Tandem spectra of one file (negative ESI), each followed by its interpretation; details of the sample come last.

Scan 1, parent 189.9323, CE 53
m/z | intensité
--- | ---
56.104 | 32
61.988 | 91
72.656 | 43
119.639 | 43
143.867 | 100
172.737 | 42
Reads as inorganic or metal-containing ion. A better scan would help confirm this. The spectrum may be mixed. Retention time: 25.5 min.

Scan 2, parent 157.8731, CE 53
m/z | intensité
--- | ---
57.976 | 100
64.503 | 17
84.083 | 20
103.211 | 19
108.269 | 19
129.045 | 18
Reads as inorganic or metal-containing ion. Retention time: 25.1 min.

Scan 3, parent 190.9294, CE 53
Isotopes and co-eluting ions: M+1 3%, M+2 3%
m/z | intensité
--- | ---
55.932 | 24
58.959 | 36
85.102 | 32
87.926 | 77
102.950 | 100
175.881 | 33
Reads as inorganic or metal-containing ion. A better scan would help confirm this. Retention time: 25.4 min.

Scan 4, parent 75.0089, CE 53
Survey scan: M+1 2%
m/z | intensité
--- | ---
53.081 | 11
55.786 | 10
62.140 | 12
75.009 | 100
The ion is C2H3O3-. A better scan would help confirm this. Retention time: 26.1 min.

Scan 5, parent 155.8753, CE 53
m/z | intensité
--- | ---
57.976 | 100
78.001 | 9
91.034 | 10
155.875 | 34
Reads as inorganic or metal-containing ion. A better scan would help confirm this. Retention time: 25.3 min.

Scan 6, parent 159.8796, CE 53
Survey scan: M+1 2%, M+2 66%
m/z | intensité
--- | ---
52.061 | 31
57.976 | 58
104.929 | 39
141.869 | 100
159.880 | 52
Reads as inorganic or metal-containing ion. Retention time: 26.2 min.

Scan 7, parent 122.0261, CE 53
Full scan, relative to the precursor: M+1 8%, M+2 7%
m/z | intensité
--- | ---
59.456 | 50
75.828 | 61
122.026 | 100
Reads as inorganic or metal-containing ion. A better scan would help confirm this. Retention time: 25.4 min.

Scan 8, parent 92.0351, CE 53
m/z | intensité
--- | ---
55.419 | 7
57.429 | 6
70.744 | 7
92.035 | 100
Ion formula probably C2H6NO3-. A better scan would help confirm this. Retention time: 25.3 min.

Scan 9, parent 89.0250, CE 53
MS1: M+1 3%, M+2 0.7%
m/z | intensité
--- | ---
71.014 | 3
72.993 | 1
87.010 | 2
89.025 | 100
Likely formula C3H6O3 ([M-H]-, ion C3H5O3-). Retention time: 25.9 min.
Assigned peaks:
89.025 precursor
72.993 C2HO3-
71.014 C3H3O2-
Structure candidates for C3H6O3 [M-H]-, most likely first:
17% Lactic acid, CC(O)C(=O)O
8% 1,1-dihydroxypropan-2-one, CC(=O)C(O)O
6% Dihydroxyacetone, O=C(CO)CO
5% prop-2-ene-1,1,2-triol, C=C(O)C(O)O
4% 3,3-dihydroxypropanal, O=CCC(O)O
60% other

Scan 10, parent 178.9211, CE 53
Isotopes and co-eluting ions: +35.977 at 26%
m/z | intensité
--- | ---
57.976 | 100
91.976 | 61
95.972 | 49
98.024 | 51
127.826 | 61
Reads as inorganic or metal-containing ion. Retention time: 26.1 min.

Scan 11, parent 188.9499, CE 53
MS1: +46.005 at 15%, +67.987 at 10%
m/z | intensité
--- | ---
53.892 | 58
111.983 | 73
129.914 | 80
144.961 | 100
Reads as inorganic or metal-containing ion. Retention time: 25.2 min.

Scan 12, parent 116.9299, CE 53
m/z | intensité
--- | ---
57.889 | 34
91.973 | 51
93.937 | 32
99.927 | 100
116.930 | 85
Reads as inorganic or metal-containing ion. The spectrum may be mixed. Retention time: 25.9 min.

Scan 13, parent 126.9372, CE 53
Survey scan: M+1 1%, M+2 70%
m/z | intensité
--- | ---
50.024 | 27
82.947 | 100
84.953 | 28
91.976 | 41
Reads as inorganic or metal-containing ion. Retention time: 25.4 min.

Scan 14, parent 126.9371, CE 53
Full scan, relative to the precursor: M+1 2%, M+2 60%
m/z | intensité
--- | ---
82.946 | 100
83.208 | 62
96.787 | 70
Reads as inorganic or metal-containing ion. A better scan would help confirm this. Retention time: 26.2 min.

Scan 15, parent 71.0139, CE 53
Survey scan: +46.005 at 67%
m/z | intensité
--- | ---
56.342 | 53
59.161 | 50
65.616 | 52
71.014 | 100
Ion formula probably C3H3O2-. Another ion of the same compound would help confirm this. Some main peaks are unassigned, so the spectrum may be mixed. Retention time: 25.2 min.

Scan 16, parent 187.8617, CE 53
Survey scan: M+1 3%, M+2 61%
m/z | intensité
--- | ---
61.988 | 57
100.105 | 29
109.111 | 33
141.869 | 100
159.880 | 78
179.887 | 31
Reads as inorganic or metal-containing ion. Retention time: 25.1 min.

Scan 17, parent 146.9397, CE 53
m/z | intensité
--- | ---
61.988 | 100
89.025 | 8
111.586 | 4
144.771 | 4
Reads as inorganic or metal-containing ion. A better scan would help confirm this. The spectrum may be mixed. Retention time: 26.2 min.

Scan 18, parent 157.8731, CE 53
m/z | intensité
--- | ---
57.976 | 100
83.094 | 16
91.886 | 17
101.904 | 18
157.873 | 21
Reads as inorganic or metal-containing ion. Retention time: 25.5 min.

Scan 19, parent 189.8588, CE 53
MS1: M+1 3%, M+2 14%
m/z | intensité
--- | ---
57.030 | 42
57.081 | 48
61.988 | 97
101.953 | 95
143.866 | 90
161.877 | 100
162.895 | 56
Reads as inorganic or metal-containing ion. Retention time: 25.2 min.

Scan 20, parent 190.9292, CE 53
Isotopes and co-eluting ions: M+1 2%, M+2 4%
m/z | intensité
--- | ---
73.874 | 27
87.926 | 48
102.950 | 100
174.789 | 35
Reads as inorganic or metal-containing ion. Retention time: 25.7 min.

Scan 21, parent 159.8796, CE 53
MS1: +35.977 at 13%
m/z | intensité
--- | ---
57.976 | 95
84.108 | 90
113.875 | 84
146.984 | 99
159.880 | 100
Reads as inorganic or metal-containing ion. Retention time: 25.8 min.

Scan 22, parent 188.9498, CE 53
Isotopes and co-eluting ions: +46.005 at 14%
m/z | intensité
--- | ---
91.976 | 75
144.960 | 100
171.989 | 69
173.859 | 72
Reads as inorganic or metal-containing ion. Retention time: 26.0 min.

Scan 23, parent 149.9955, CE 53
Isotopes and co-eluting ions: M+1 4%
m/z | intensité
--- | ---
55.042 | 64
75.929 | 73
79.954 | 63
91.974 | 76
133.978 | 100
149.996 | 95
Reads as inorganic or metal-containing ion. Retention time: 25.6 min.

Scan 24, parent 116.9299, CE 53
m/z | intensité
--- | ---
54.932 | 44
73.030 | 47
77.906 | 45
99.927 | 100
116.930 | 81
Reads as inorganic or metal-containing ion. The spectrum may be mixed. Retention time: 25.3 min.

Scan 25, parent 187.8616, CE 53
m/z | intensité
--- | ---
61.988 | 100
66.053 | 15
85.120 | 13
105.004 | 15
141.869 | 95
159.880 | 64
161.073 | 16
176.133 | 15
Reads as inorganic or metal-containing ion. Retention time: 25.9 min.

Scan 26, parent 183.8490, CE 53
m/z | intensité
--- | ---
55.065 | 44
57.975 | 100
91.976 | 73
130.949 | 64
Reads as inorganic or metal-containing ion. Retention time: 26.0 min.

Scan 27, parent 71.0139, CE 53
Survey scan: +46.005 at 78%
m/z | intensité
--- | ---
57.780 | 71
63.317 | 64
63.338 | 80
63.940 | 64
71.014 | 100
Ion formula probably C3H3O2-. Another ion of the same compound would help confirm this. Some main peaks are unassigned, so the spectrum may be mixed. Retention time: 25.7 min.

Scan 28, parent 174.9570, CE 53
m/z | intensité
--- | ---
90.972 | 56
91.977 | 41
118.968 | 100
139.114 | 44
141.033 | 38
Reads as inorganic or metal-containing ion. Retention time: 25.3 min.

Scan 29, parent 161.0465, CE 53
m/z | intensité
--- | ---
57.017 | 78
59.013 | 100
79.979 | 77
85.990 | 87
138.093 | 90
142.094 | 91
Ion formula probably C7H5N4O-. The spectrum may be mixed. Retention time: 25.5 min.

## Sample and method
Species: Rattus norvegicus
Acquired on: Thermo Q Exactive Orbitrap
Dose: 15 mg/kg/day
Time: 3 weeks treatment
Health: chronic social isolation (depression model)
Material: serum
Treatment: fluoxetine
Sample: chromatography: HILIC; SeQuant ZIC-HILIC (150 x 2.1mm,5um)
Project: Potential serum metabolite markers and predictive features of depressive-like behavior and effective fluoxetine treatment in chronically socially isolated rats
